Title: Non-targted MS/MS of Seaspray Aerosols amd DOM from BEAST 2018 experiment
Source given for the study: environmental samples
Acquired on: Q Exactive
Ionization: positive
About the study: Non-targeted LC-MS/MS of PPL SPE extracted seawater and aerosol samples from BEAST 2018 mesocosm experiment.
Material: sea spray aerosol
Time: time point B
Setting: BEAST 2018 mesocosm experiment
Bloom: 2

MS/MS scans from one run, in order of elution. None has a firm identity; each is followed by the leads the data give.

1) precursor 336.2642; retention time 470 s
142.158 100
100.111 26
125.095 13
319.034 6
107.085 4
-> Small ions: 142.158 C9H20N+, 125.095 C8H13O+, 100.111 C6H14N+.

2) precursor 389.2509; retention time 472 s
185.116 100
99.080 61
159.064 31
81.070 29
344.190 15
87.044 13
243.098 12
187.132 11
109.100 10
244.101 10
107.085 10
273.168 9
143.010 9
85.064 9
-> Tentative formulas, best first: C20H37O7+, score 0.77. If right, neutral C20H36O7, [M+H]+. Under C20H37O7+: assigned ions: 273.168 C14H25O5+, 187.132 C10H19O3+, 185.116 C10H17O3+, 159.064 C7H11O4+, 109.100 C8H13+, 107.085 C8H11+, 99.080 C6H11O+, 87.044 C4H7O2+, 85.064 C5H9O+, 81.070 C6H9+.

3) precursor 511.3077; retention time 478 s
103.075 100 C5H11O2+
147.101 41 C7H15O3+
117.090 27 C6H13O2+
161.116 9 C8H17O3+
289.163 7 C14H25O6+
113.059 5 C6H9O2+
173.080 5 C8H13O4+
87.044 4
175.132 3
85.064 2
333.189 2
511.302 2
-> Ion C24H47O11+, likely [M+H]+ of C24H46O11; structure open. (p = 0.86)
